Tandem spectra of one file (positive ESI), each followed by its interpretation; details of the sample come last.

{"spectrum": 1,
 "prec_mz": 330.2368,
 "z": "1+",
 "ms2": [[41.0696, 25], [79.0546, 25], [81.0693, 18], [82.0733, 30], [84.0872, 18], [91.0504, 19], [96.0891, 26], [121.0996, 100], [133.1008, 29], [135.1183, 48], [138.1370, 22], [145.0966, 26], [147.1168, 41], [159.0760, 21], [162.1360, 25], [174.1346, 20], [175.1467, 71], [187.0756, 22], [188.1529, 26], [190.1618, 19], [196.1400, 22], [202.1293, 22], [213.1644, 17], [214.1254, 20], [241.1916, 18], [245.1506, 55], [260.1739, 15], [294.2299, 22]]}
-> Fragments with one fitting formula: 145.0966 C6H13N2O2+, 81.0693 C6H9+, 79.0546 C6H7+. Retention time: 11.7 min.

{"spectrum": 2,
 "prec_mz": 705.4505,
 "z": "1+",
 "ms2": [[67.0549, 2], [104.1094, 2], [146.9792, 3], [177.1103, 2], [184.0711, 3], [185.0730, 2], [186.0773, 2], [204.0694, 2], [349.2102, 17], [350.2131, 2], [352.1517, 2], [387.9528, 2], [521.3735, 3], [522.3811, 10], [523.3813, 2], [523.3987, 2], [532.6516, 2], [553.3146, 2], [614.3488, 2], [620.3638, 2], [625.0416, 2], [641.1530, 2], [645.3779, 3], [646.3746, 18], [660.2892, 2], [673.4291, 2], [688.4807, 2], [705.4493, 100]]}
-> Losses from the precursor: C3H9N to 646.3746. Fragments with one fitting formula: 67.0549 C5H7+. Retention time: 11.7 min.

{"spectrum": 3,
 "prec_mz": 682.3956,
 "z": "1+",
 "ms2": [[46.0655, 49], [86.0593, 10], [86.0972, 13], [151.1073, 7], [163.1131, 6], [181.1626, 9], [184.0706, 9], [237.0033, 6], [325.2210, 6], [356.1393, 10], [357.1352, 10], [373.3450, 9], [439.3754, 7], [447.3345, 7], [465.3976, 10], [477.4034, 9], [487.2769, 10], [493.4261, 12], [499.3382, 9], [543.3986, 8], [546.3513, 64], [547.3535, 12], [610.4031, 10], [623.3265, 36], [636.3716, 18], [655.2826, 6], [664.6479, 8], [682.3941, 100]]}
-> Fragments with one fitting formula: 86.0972 C5H12N+, 86.0593 C4H8NO+, 46.0655 C2H8N+. Retention time: 11.7 min.

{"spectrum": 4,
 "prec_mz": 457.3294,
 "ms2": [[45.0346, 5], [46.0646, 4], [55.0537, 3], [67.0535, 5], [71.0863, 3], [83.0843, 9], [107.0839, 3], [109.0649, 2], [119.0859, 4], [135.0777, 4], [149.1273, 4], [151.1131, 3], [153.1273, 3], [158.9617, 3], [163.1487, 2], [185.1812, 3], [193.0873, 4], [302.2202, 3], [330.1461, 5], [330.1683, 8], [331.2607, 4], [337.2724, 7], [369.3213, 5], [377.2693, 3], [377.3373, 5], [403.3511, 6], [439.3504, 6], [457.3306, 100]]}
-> Fragments with one fitting formula: 163.1487 C12H19+, 149.1273 C6H17N2O2+, 119.0859 C9H11+, 83.0843 C6H11+, 71.0863 C5H11+, 55.0537 C4H7+, 46.0646 C2H8N+, 45.0346 C2H5O+. Retention time: 11.7 min.

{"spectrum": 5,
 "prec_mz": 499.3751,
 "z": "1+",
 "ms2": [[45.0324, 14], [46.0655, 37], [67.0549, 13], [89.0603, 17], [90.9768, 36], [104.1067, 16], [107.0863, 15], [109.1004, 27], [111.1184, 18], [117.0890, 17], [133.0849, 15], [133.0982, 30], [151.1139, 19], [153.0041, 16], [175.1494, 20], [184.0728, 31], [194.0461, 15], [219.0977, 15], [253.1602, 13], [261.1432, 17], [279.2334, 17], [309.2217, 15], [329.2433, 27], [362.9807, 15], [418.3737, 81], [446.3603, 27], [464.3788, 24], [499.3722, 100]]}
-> Fragments with one fitting formula: 107.0863 C8H11+, 104.1067 C5H14NO+, 89.0603 C4H9O2+, 67.0549 C5H7+, 46.0655 C2H8N+, 45.0324 C2H5O+. Retention time: 11.7 min.

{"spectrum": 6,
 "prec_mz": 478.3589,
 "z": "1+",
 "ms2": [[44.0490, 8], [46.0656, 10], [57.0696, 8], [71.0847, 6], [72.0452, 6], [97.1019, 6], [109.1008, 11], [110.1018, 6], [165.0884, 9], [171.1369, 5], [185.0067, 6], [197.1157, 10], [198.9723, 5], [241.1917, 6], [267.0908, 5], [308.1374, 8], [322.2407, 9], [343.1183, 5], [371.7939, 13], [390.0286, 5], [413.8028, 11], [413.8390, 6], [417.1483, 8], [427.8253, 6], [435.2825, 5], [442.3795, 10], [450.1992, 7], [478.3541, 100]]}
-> Losses from the precursor: HCl to 442.3795. Fragments with one fitting formula: 109.1008 C8H13+, 97.1019 C7H13+, 72.0452 C3H6NO+, 71.0847 C5H11+, 57.0696 C4H9+, 46.0656 C2H8N+, 44.0490 C2H6N+. Retention time: 11.8 min.

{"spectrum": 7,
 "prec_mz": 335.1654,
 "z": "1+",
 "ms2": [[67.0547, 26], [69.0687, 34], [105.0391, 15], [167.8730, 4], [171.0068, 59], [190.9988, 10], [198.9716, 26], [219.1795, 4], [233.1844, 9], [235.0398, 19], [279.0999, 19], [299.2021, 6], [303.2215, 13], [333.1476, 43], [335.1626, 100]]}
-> Formula candidates: C22H23O3+ 0.78. Under C22H23O3+: assigned ions: 279.0999 C18H15O3+, 69.0687 C5H9+, 67.0547 C5H7+. Retention time: 11.8 min.

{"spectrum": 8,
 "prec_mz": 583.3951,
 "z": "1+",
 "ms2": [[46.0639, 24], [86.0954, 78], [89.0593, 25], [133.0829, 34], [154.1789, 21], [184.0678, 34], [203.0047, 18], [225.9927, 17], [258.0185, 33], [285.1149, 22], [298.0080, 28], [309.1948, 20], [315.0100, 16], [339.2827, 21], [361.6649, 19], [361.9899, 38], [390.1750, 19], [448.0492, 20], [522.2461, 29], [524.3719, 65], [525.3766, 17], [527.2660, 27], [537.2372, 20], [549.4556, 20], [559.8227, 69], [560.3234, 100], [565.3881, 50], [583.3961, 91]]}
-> Fragments with one fitting formula: 89.0593 C4H9O2+, 86.0954 C5H12N+, 46.0639 C2H8N+. Retention time: 11.8 min.

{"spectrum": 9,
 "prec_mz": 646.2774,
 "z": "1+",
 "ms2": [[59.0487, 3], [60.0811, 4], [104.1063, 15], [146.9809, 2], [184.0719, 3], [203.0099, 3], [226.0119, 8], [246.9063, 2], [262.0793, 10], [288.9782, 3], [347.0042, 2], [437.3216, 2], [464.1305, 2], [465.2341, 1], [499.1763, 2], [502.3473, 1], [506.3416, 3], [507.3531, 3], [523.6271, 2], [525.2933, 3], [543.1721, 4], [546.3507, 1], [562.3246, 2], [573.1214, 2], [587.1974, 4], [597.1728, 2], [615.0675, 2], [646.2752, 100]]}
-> Fragments with one fitting formula: 104.1063 C5H14NO+, 60.0811 C3H10N+, 59.0487 C3H7O+. Retention time: 11.8 min.

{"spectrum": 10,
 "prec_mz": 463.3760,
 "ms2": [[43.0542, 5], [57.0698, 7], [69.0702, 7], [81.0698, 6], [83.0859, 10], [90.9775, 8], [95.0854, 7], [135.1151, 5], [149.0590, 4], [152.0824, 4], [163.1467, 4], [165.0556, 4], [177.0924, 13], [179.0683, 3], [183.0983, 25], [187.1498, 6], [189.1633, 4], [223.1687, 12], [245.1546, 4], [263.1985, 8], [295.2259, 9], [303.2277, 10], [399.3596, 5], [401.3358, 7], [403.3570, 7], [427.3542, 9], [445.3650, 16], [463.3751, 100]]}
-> Losses from the precursor: H2O to 445.3650, 2 H2O to 427.3542, CH2O2 + H2O to 399.3596. Fragments with one fitting formula: 95.0854 C7H11+, 83.0859 C6H11+, 81.0698 C6H9+, 69.0702 C5H9+, 57.0698 C4H9+, 43.0542 C3H7+. Retention time: 11.9 min.

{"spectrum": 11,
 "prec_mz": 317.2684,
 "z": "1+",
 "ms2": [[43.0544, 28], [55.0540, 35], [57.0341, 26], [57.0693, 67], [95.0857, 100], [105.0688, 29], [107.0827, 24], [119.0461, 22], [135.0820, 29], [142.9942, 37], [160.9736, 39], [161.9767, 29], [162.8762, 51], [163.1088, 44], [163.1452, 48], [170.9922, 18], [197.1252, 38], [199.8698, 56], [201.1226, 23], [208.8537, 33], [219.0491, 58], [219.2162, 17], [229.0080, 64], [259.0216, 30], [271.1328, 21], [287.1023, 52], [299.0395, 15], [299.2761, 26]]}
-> A weak lead: MG 15:0, C18H36O4, [M+H]+. Some main peaks are unassigned, so the spectrum may be mixed. Retention time: 11.9 min.

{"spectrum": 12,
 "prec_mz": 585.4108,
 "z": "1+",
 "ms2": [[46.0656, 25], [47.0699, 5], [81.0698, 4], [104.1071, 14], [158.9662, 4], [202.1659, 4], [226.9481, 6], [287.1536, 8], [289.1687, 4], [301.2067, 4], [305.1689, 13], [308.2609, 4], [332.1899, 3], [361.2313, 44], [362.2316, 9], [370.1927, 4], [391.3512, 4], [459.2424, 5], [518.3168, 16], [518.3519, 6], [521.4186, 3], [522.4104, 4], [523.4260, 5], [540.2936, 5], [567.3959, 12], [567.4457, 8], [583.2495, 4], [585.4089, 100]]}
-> Fragments with one fitting formula: 104.1071 C5H14NO+, 81.0698 C6H9+, 46.0656 C2H8N+. Retention time: 11.9 min.

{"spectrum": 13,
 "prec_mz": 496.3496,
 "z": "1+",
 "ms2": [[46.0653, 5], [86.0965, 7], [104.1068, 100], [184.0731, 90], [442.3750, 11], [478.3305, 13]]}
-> Fragments with one fitting formula: 104.1068 C5H14NO+, 86.0965 C5H12N+, 46.0653 C2H8N+. Retention time: 11.9 min.

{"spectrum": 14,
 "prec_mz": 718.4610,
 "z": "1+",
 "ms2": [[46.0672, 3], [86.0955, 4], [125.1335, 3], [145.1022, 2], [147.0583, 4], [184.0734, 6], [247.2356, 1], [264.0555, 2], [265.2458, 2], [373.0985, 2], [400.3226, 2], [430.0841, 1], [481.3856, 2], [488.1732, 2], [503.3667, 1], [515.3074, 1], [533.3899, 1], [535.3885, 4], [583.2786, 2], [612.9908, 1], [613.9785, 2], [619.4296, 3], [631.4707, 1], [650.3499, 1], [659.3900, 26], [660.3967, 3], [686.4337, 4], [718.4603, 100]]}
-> Losses from the precursor: CH4O to 686.4337, C3H9N to 659.3900. Fragments with one fitting formula: 145.1022 C11H13+, 125.1335 C9H17+, 86.0955 C5H12N+. Retention time: 11.9 min.

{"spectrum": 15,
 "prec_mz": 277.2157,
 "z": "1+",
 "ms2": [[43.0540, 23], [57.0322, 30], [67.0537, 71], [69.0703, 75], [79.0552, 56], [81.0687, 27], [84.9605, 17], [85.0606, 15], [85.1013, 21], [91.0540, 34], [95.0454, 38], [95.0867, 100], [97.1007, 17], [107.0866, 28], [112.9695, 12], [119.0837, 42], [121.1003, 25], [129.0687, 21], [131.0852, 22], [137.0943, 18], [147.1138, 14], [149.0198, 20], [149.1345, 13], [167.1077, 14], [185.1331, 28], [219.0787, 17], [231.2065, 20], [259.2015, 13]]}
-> Composition C18H29O2+; not identified further. Retention time: 12.0 min.
Peak assignments: 43.0540 = C3H7+; 57.0322 = C3H5O+; 67.0537 = C5H7+; 69.0703 = C5H9+; 79.0552 = C6H7+; 81.0687 = C6H9+; 85.1013 = C6H13+; 91.0540 = C7H7+; 97.1007 = C7H13+; 107.0866 = C8H11+; 121.1003 = C9H13+; 129.0687 = C10H9+; 131.0852 = C10H11+; 167.1077 = C10H15O2+

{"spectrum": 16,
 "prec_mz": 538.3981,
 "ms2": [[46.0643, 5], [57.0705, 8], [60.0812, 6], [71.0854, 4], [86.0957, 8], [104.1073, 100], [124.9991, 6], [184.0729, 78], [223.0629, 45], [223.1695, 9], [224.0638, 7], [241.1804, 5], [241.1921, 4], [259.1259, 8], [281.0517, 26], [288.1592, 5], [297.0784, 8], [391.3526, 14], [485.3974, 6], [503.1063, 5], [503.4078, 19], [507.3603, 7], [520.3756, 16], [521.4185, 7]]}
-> Fragments with one fitting formula: 104.1073 C5H14NO+, 86.0957 C5H12N+, 60.0812 C3H10N+, 57.0705 C4H9+, 46.0643 C2H8N+. Retention time: 12.0 min.

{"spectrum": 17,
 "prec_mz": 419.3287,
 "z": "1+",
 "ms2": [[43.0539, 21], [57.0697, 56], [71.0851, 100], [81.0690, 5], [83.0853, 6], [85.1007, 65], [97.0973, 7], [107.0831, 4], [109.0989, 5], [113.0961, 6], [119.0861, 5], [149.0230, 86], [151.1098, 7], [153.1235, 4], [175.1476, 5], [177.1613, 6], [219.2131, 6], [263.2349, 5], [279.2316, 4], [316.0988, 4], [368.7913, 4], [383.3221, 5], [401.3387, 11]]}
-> Formula candidates: C23H48O4P+ 0.53. Top candidate: [M+H]+ of C23H47O4P. Under C23H48O4P+: fragment formulas: 175.1476 C13H19+, 119.0861 C9H11+, 113.0961 C7H13O+, 85.1007 C6H13+, 83.0853 C6H11+, 81.0690 C6H9+, 71.0851 C5H11+, 57.0697 C4H9+, 43.0539 C3H7+. Retention time: 12.0 min.

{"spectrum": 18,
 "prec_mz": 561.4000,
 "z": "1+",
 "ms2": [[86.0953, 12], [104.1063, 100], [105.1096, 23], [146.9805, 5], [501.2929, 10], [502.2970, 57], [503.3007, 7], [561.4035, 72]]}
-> Fragments with one fitting formula: 104.1063 C5H14NO+, 86.0953 C5H12N+. Retention time: 12.0 min.

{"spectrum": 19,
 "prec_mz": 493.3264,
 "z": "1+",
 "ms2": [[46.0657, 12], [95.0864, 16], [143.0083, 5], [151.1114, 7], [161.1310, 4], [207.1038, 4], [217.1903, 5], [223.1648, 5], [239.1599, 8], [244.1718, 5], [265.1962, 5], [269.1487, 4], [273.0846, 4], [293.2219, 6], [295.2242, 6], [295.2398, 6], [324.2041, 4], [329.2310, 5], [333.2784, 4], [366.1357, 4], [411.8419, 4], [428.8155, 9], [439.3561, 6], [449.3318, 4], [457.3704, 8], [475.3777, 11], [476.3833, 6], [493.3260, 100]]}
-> Fragments with one fitting formula: 95.0864 C7H11+, 46.0657 C2H8N+. Retention time: 12.0 min.

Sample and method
Sample origin: Homo sapiens
Acquired on: 6545 Q-TOF LC/MS
Method: reversed-phase LC
Dose: 5 uL injection
Data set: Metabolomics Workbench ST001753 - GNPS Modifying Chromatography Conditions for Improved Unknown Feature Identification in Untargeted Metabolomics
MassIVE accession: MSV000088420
